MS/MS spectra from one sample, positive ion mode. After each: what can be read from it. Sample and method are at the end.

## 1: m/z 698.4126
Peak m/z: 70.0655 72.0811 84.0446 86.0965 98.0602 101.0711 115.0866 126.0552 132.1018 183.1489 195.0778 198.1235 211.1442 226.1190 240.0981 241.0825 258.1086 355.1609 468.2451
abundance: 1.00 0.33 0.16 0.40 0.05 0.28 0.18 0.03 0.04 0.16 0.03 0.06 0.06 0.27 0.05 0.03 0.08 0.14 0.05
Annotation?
Likely formula C32H55N7O10 ([M+H]+, ion C32H56N7O10+). Likely class: Carboxylic acids and derivatives. This scan alone may not settle the call. Confidence 0.86. RT = 317 s.
Assigned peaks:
  468.2451 = C21H34N5O7+
  258.1086 = C10H16N3O5+
  240.0981 = C10H14N3O4+
  226.1190 = C10H16N3O3+
  211.1442 = C11H19N2O2+
  198.1235 = C9H16N3O2+
  183.1489 = C10H19N2O+
  132.1018 = C6H14NO2+
  115.0866 = C5H11N2O+
  101.0711 = C4H9N2O+
  98.0602 = C5H8NO+
  86.0965 = C5H12N+
  84.0446 = C4H6NO+
  72.0811 = C4H10N+
  70.0655 = C4H8N+

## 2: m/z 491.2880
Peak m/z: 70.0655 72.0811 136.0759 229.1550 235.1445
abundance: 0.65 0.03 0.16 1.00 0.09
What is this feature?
Best ion formula, uncertain: C25H39N4O6+. Confidence 0.89. RT = 310 s.
Assigned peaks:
  235.1445 = C13H19N2O2+
  229.1550 = C11H21N2O3+
  136.0759 = C8H10NO+
  70.0655 = C4H8N+

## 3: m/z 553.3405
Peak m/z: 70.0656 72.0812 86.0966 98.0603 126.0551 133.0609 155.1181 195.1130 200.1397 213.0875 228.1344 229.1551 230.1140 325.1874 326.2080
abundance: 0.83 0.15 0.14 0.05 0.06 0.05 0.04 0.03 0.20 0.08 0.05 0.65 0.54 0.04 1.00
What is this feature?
Small ions: 126.0551 C6H8NO2+, 86.0966 C5H12N+, 72.0812 C4H10N+, 70.0656 C4H8N+. Often a marker: 70.0656 (proline immonium); isomers are possible. RT = 330 s

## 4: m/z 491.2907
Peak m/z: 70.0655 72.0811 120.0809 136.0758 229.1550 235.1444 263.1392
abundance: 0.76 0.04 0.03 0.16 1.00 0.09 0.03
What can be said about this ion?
Tentative formulas, best first: C30H39N2O4+ (94% of fragment height). If right, neutral C30H38N2O4, [M+H]+. Assuming C30H39N2O4+: fragment formulas: 235.1444 C13H19N2O2+, 229.1550 C11H21N2O3+, 136.0758 C8H10NO+, 72.0811 C4H10N+, 70.0655 C4H8N+. RT = 311 s

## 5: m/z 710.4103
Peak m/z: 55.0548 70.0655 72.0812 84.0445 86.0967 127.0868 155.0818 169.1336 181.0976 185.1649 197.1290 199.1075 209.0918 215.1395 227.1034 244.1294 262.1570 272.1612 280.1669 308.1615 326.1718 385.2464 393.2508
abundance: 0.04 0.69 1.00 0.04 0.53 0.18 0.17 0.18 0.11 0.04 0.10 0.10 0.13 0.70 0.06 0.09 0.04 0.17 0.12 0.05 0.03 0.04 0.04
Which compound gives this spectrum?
Likely CC(C)CC(NC(=O)C(NC(=O)C1CCCN1C(=O)C(N)CCC(=O)O)C(C)C)C(=O)NCC(=O)N1CCCC1C(=O)NC(C(=O)O)C(C)C or a close isomer (C33H55N7O10, [M+H]+). Confidence 0.74. RT = 330 s.
Ranked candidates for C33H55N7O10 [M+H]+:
  CC(C)CC(NC(=O)C(NC(=O)C1CCCN1C(=O)C(N)CCC(=O)O)C(C)C)C(=O)NCC(=O)N1CCCC1C(=O)NC(C(=O)O)C(C)C (0.74)
  other (0.26)
Assigned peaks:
  244.1294 = C10H18N3O4+
  215.1395 = C10H19N2O3+
  209.0918 = C10H13N2O3+
  199.1075 = C9H15N2O3+
  197.1290 = C10H17N2O2+
  185.1649 = C10H21N2O+
  181.0976 = C9H13N2O2+
  169.1336 = C9H17N2O+
  155.0818 = C7H11N2O2+
  127.0868 = C6H11N2O+
  86.0967 = C5H12N+
  84.0445 = C4H6NO+
  72.0812 = C4H10N+
  70.0655 = C4H8N+
  55.0548 = C4H7+

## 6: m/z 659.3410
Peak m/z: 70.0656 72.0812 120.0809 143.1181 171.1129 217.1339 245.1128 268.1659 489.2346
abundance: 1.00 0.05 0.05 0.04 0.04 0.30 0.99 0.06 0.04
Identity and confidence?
Likely CC(NC(=O)C(N)C(C)C)C(=O)N1CCCC1C(=O)NC(Cc1ccccc1)C(=O)N1CCCC1C(=O)NC(CCC(=O)O)C(=O)O or a close isomer (C32H46N6O9, [M+H]+). Likely class: Carboxylic acids and derivatives. Confidence 0.74. RT = 322 s.
Ranked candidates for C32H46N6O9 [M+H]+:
  CC(NC(=O)C(N)C(C)C)C(=O)N1CCCC1C(=O)NC(Cc1ccccc1)C(=O)N1CCCC1C(=O)NC(CCC(=O)O)C(=O)O (0.74)
  other (0.26)
Assigned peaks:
  268.1659 = C13H22N3O3+
  245.1128 = C10H17N2O5+
  217.1339 = C13H17N2O+
  120.0809 = C8H10N+
  72.0812 = C4H10N+
  70.0656 = C4H8N+

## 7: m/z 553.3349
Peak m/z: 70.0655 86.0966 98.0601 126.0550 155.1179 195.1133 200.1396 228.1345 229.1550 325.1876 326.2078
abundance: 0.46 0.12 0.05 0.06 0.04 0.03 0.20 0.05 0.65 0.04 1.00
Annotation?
[M+H]+ of C26H44N6O7; a weak lead is CCC(C)C(NC(=O)C(N)CC(N)=O)C(=O)N1CCCC1C(=O)N1CCCC1C(=O)NC(CC(C)C)C(=O)O or something close to it. Likely class: Polypeptides. Confidence 0.53. RT = 319 s.
Ranked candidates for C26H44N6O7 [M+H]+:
  CCC(C)C(NC(=O)C(N)CC(N)=O)C(=O)N1CCCC1C(=O)N1CCCC1C(=O)NC(CC(C)C)C(=O)O (0.30)
  CCC(C)C(NC(=O)C1CCCN1C(=O)C1CCCN1C(=O)C(NC(=O)C(N)CC(N)=O)C(C)CC)C(=O)O (in silico) (0.10)
  other (0.60)
Assigned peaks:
  326.2078 = C16H28N3O4+
  229.1550 = C11H21N2O3+
  228.1345 = C10H18N3O3+
  200.1396 = C9H18N3O2+
  155.1179 = C8H15N2O+
  126.0550 = C6H8NO2+
  98.0601 = C5H8NO+
  86.0966 = C5H12N+
  70.0655 = C4H8N+

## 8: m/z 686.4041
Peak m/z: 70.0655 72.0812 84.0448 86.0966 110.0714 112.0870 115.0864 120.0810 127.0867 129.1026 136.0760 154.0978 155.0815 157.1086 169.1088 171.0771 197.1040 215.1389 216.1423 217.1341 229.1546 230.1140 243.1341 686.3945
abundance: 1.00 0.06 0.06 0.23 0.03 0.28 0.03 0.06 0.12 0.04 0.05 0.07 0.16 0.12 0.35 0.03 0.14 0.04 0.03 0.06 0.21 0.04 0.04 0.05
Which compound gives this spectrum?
Small ions: 157.1086 C6H13N4O+, 155.0815 C7H11N2O2+, 154.0978 C7H12N3O+, 136.0760 C8H10NO+, 127.0867 C6H11N2O+, 120.0810 C8H10N+, 112.0870 C5H10N3+, 86.0966 C5H12N+, 84.0448 C4H6NO+, 72.0812 C4H10N+, 70.0655 C4H8N+. Often a marker: 86.0966 (leucine or isoleucine immonium), 70.0655 (proline immonium); isomers are possible. RT = 322 s

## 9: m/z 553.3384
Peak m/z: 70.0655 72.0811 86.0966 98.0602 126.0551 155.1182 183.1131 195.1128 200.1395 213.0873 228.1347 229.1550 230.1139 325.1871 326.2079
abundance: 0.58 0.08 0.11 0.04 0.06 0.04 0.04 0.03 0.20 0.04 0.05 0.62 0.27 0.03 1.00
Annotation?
Tentative formulas, best first: C31H45N4O5+ (100% of fragment height). Small ions: 126.0551 C6H8NO2+, 86.0966 C5H12N+, 72.0811 C4H10N+, 70.0655 C4H8N+. Often a marker: 70.0655 (proline immonium); isomers are possible. RT = 328 s

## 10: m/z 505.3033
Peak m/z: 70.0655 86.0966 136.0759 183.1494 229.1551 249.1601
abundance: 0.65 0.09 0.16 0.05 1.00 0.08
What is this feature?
[M+H]+ of C26H40N4O6; a weak lead is CCC(C)C(NC(=O)C1CCCN1C(=O)C(NC(=O)C(N)Cc1ccc(O)cc1)C(C)CC)C(=O)O or something close to it. Confidence 0.53. RT = 329 s.
Assigned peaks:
  249.1601 = C14H21N2O2+
  229.1551 = C11H21N2O3+
  183.1494 = C10H19N2O+
  136.0759 = C8H10NO+
  86.0966 = C5H12N+
  70.0655 = C4H8N+

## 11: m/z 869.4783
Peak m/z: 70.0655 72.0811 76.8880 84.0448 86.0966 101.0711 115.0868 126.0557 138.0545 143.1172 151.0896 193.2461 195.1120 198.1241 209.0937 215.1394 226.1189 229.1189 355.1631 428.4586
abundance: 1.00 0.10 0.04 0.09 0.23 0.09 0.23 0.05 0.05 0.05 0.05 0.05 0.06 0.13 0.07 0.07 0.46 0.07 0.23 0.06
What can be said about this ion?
Small ions: 126.0557 C6H8NO2+, 115.0868 C5H11N2O+, 101.0711 C4H9N2O+, 86.0966 C5H12N+, 84.0448 C4H6NO+, 72.0811 C4H10N+, 70.0655 C4H8N+. Often a marker: 86.0966 (leucine or isoleucine immonium), 70.0655 (proline immonium); isomers are possible. RT = 328 s

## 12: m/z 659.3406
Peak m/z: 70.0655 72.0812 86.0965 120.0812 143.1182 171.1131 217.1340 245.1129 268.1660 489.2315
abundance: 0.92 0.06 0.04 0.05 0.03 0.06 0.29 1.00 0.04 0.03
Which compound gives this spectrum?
Likely CC(NC(=O)C(N)C(C)C)C(=O)N1CCCC1C(=O)NC(Cc1ccccc1)C(=O)N1CCCC1C(=O)NC(CCC(=O)O)C(=O)O or a close isomer (C32H46N6O9, [M+H]+). Likely class: Carboxylic acids and derivatives. Confidence 0.74. RT = 328 s.
Ranked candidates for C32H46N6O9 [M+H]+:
  CC(NC(=O)C(N)C(C)C)C(=O)N1CCCC1C(=O)NC(Cc1ccccc1)C(=O)N1CCCC1C(=O)NC(CCC(=O)O)C(=O)O (0.74)
  other (0.26)
Assigned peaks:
  268.1660 = C13H22N3O3+
  245.1129 = C10H17N2O5+
  217.1340 = C13H17N2O+
  171.1131 = C8H15N2O2+
  120.0812 = C8H10N+
  72.0812 = C4H10N+
  70.0655 = C4H8N+

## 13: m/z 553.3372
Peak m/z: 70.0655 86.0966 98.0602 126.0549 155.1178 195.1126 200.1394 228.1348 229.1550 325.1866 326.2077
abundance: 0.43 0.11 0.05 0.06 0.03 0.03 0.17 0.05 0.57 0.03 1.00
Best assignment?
[M+H]+ of C26H44N6O7; a weak lead is CCC(C)C(NC(=O)C(N)CC(N)=O)C(=O)N1CCCC1C(=O)N1CCCC1C(=O)NC(CC(C)C)C(=O)O or something close to it. Likely class: Polypeptides. This scan alone may not settle the call. Confidence 0.52. RT = 318 s.
Ranked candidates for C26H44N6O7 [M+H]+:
  CCC(C)C(NC(=O)C(N)CC(N)=O)C(=O)N1CCCC1C(=O)N1CCCC1C(=O)NC(CC(C)C)C(=O)O (0.30)
  CCC(C)C(NC(=O)C1CCCN1C(=O)C1CCCN1C(=O)C(NC(=O)C(N)CC(N)=O)C(C)CC)C(=O)O (in silico) (0.09)
  other (0.61)
Assigned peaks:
  326.2077 = C16H28N3O4+
  229.1550 = C11H21N2O3+
  228.1348 = C10H18N3O3+
  200.1394 = C9H18N3O2+
  126.0549 = C6H8NO2+
  98.0602 = C5H8NO+
  86.0966 = C5H12N+
  70.0655 = C4H8N+

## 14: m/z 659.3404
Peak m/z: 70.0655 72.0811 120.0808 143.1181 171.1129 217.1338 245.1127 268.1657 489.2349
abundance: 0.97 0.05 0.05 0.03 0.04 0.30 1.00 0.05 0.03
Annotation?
Likely CC(NC(=O)C(N)C(C)C)C(=O)N1CCCC1C(=O)NC(Cc1ccccc1)C(=O)N1CCCC1C(=O)NC(CCC(=O)O)C(=O)O or a close isomer (C32H46N6O9, [M+H]+). Likely class: Carboxylic acids and derivatives. Confidence 0.74. RT = 316 s.
Ranked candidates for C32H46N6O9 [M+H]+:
  CC(NC(=O)C(N)C(C)C)C(=O)N1CCCC1C(=O)NC(Cc1ccccc1)C(=O)N1CCCC1C(=O)NC(CCC(=O)O)C(=O)O (0.74)
  other (0.26)
Assigned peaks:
  268.1657 = C13H22N3O3+
  245.1127 = C10H17N2O5+
  217.1338 = C13H17N2O+
  171.1129 = C8H15N2O2+
  120.0808 = C8H10N+
  72.0811 = C4H10N+
  70.0655 = C4H8N+

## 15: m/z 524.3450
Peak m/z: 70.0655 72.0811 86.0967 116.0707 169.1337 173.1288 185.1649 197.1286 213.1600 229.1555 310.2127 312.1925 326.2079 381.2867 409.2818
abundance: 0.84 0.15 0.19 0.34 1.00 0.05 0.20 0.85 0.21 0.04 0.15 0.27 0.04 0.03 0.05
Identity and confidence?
[M+H]+ of C26H45N5O6; a weak lead is CC(C)CC(NC(=O)C(N)C(C)C)C(=O)N1CCCC1C(=O)NC(C(=O)N1CCCC1C(=O)O)C(C)C or something close to it. Likely class: Polypeptides. Confidence 0.61. RT = 318 s.
Ranked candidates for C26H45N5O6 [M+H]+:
  CC(C)CC(NC(=O)C(N)C(C)C)C(=O)N1CCCC1C(=O)NC(C(=O)N1CCCC1C(=O)O)C(C)C (0.61)
  CCC(C)C(NC(=O)C(N)C(C)C)C(=O)N1CCCC1C(=O)NC(C(=O)N1CCCC1C(=O)O)C(C)C (in silico) (0.03)
  other (0.36)
Assigned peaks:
  409.2818 = C21H37N4O4+ loss of C5H9NO2
  312.1925 = C15H26N3O4+
  310.2127 = C16H28N3O3+
  229.1555 = C11H21N2O3+
  213.1600 = C11H21N2O2+
  197.1286 = C10H17N2O2+
  185.1649 = C10H21N2O+
  173.1288 = C8H17N2O2+
  169.1337 = C9H17N2O+
  116.0707 = C5H10NO2+
  86.0967 = C5H12N+
  72.0811 = C4H10N+
  70.0655 = C4H8N+

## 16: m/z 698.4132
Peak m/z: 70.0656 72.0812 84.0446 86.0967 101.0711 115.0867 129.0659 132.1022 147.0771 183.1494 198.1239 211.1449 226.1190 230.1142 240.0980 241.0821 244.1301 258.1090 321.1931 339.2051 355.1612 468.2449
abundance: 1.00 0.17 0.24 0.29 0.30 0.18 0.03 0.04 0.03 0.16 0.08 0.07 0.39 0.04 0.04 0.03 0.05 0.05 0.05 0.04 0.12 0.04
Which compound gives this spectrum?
Small ions: 115.0867 C5H11N2O+, 101.0711 C4H9N2O+, 86.0967 C5H12N+, 84.0446 C4H6NO+, 72.0812 C4H10N+, 70.0656 C4H8N+. Often a marker: 86.0967 (leucine or isoleucine immonium), 84.0446 (glutamate or glutamine fragment), 70.0656 (proline immonium); isomers are possible. RT = 332 s

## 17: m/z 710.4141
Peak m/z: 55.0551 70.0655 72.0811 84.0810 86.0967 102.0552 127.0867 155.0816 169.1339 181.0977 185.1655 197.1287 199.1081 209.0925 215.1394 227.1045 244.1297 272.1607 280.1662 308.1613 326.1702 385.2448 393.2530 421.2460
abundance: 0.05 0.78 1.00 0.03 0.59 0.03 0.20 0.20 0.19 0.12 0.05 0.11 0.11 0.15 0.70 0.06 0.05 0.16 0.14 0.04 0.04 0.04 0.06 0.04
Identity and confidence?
Small ions: 169.1339 C9H17N2O+, 155.0816 C7H11N2O2+, 127.0867 C6H11N2O+, 86.0967 C5H12N+, 72.0811 C4H10N+, 70.0655 C4H8N+. Often a marker: 86.0967 (leucine or isoleucine immonium), 70.0655 (proline immonium); isomers are possible. RT = 330 s

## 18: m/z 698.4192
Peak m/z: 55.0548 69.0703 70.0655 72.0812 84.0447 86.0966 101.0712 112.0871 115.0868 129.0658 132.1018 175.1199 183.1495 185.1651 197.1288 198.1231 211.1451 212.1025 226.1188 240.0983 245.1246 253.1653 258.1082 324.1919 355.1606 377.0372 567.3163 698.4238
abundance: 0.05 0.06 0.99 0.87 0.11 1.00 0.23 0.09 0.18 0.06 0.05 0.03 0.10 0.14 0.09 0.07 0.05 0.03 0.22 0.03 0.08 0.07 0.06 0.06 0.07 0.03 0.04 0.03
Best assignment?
Small ions: 132.1018 C6H14NO2+, 129.0658 C5H9N2O2+, 115.0868 C5H11N2O+, 112.0871 C5H10N3+, 101.0712 C4H9N2O+, 86.0966 C5H12N+, 84.0447 C4H6NO+, 72.0812 C4H10N+, 70.0655 C4H8N+, 69.0703 C5H9+. Often a marker: 86.0966 (leucine or isoleucine immonium), 70.0655 (proline immonium); isomers are possible. RT = 314 s

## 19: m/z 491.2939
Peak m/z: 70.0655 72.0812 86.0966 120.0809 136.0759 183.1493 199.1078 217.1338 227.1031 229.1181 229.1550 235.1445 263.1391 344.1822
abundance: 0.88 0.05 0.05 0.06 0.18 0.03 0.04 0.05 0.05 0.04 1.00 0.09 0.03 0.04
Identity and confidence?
Tentative formulas, best first: C27H43N2O4S+ (100% of fragment height). Assuming C27H43N2O4S+: assigned ions: 235.1445 C13H19N2O2+, 229.1550 C11H21N2O3+, 229.1181 C10H17N2O4+, 227.1031 C10H15N2O4+, 217.1338 C13H17N2O+, 136.0759 C8H10NO+, 120.0809 C8H10N+, 86.0966 C5H12N+, 72.0812 C4H10N+, 70.0655 C4H8N+. RT = 312 s

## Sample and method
Source given for the study: 818|Bacteroides thetaiotaomicron
Mass spectrometer: Q Exactive
Study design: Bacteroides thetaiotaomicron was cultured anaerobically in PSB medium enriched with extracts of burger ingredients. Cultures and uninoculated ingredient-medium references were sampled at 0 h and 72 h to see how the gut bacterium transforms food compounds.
Run details: medium: PSB; method: C18 reverse phase, positive mode, Q Exactive; time: 0 h; extract: C18 SPE, methanol-water (1:1); treatment: Cheese extract
Study: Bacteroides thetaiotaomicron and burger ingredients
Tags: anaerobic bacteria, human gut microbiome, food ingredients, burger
